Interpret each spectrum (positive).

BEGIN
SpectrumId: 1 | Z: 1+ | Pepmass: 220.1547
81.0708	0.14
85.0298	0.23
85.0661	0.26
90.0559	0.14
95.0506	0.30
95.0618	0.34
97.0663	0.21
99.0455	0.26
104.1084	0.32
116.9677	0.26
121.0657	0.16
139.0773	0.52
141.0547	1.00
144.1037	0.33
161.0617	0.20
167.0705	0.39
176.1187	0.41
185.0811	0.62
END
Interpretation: Best ion formula, uncertain: C10H22NO4+. This ion alone may not settle the call. Some main peaks are unassigned, so the spectrum may be mixed. Elutes at 0.6 min.

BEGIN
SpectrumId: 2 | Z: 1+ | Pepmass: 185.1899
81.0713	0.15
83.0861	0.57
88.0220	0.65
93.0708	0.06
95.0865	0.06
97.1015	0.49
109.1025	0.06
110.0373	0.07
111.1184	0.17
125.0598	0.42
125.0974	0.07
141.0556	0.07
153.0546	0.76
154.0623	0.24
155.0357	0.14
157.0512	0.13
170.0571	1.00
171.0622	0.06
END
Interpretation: C12H25O+; most likely C12H24O as [M+H]+. No structure assigned. Some main peaks are unassigned, so the spectrum may be mixed. Elutes at 0.2 min.

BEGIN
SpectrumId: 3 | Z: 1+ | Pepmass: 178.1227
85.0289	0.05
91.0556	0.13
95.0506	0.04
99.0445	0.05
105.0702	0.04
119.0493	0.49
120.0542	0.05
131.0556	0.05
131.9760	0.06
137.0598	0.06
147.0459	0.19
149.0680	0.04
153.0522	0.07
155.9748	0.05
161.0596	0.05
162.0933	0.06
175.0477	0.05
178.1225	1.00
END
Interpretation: Ion formula C11H16NO+; adduct and structure open. Elutes at 0.5 min.

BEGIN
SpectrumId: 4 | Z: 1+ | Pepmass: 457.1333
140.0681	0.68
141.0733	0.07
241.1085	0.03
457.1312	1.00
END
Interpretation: Best ion formula, uncertain: C18H26NaO12+. This ion alone may not settle the call. Elutes at 0.6 min.

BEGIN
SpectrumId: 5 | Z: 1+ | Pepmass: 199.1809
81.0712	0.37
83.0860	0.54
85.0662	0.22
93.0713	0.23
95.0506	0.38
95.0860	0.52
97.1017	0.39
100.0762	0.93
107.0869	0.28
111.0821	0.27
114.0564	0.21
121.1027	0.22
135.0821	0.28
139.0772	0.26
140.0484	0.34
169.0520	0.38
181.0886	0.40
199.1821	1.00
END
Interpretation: Best ion formula, uncertain: C11H23N2O+. The call may need more than this one scan. Elutes at 0.1 min.

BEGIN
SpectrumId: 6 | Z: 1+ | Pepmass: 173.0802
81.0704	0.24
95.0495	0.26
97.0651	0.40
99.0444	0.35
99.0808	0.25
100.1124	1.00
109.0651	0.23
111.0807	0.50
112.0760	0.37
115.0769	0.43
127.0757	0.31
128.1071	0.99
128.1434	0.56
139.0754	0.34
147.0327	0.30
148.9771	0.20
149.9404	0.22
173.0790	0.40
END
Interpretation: Best ion formula, uncertain: C8H13O4+. A better scan would help confirm this. Some main peaks are unassigned, so the spectrum may be mixed. Elutes at 0.5 min.

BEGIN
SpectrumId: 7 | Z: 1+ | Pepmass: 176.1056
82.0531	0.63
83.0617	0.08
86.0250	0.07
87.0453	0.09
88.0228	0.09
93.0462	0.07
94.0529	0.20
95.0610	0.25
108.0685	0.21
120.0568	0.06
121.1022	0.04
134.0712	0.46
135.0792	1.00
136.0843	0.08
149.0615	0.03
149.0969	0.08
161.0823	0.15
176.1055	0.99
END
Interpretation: Best ion formula, uncertain: C9H15NNaO+. This ion alone may not settle the call. Estimated probability 0.76. Elutes at 0.0 min.

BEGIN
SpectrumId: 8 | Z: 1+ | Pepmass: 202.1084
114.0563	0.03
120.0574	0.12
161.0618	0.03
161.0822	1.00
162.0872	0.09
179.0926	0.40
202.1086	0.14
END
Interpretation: Ion formula C10H12N5+; adduct and structure open. A better scan would help confirm this. Estimated probability 0.97. Elutes at 0.1 min.
Assigned peaks: m/z 202.1086 C10H12N5+ precursor; m/z 161.0822 C8H9N4+ (loss of C2H3N)

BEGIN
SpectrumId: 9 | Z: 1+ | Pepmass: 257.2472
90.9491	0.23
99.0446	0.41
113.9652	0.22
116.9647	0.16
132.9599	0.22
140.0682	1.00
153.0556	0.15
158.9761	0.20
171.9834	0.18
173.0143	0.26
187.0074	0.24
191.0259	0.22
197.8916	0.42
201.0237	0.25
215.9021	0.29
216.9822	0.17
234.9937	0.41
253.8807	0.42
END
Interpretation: Best ion formula, uncertain: C16H33O2+. Some main peaks are unassigned, so the spectrum may be mixed. Elutes at 0.5 min.

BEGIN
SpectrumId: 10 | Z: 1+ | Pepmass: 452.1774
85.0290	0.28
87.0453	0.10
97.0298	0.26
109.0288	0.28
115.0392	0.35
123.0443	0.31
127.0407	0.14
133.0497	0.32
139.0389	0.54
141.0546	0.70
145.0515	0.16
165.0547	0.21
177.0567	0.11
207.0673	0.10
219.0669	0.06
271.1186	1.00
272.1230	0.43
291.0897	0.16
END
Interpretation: Tentatively COc1cc(OC2OC(COC3OCC(O)(CO)C3O)C(O)C(O)C2O)ccc1O or a related isomer (C18H26O12, [M+NH4]+). Estimated probability 0.51. Elutes at 0.6 min.
Assigned peaks: m/z 271.1186 C13H19O6+; m/z 177.0567 C13H7N+•; m/z 165.0547 C9H9O3+; m/z 141.0546 C7H9O3+; m/z 139.0389 C7H7O3+; m/z 133.0497 C5H9O4+; m/z 123.0443 C7H7O2+; m/z 115.0392 C5H7O3+; m/z 109.0288 C6H5O2+; m/z 85.0290 C4H5O2+

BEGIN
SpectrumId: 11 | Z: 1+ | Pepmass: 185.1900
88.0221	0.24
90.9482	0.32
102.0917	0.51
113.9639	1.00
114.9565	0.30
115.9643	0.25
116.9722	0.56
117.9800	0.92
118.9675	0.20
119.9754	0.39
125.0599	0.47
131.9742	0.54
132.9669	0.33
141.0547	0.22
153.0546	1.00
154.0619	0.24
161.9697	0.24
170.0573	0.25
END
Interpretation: Best ion formula, uncertain: C12H25O+. A better scan would help confirm this. Some main peaks are unassigned, so the spectrum may be mixed. Elutes at 0.5 min.

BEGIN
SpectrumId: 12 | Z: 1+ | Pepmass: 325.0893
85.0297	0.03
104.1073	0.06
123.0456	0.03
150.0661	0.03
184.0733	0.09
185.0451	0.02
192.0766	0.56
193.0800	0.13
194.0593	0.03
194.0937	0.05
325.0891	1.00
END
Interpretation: Best ion formula, uncertain: C13H18NaO8+. Estimated probability 0.85. Elutes at 0.6 min.
Assigned peaks: m/z 325.0891 C13H18NaO8+ precursor; m/z 184.0733 C9H12O4+•

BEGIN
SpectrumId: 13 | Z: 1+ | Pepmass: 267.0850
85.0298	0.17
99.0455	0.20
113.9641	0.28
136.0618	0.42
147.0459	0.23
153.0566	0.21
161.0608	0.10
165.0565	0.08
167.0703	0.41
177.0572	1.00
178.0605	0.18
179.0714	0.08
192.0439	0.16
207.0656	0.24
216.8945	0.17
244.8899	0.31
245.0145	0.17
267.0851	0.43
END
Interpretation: Best ion formula, uncertain: C11H16NaO6+. This ion alone may not settle the call. Some main peaks are unassigned, so the spectrum may be mixed. Elutes at 0.6 min.

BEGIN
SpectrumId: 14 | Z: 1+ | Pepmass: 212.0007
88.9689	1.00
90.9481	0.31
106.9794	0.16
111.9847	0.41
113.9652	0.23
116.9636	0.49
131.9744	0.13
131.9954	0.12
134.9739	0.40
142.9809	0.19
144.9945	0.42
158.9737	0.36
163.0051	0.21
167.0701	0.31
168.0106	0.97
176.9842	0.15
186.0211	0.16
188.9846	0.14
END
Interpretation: Reads as iron adduct ion (FeC7H10NO3+). Estimated probability 0.93. Elutes at 0.6 min.

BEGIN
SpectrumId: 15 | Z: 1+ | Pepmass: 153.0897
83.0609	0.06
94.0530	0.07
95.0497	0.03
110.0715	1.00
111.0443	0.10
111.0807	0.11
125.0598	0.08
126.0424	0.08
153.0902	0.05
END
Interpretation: C9H13O2+; most likely C9H12O2 as [M+H]+. No structure assigned. Elutes at 0.1 min.

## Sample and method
Organism listed for the study: Homo sapiens
Acquired on: Q Exactive
Preparation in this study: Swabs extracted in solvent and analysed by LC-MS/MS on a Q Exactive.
Sample: material: car surface swab; area: passenger
Study: MS Group 3 through 3
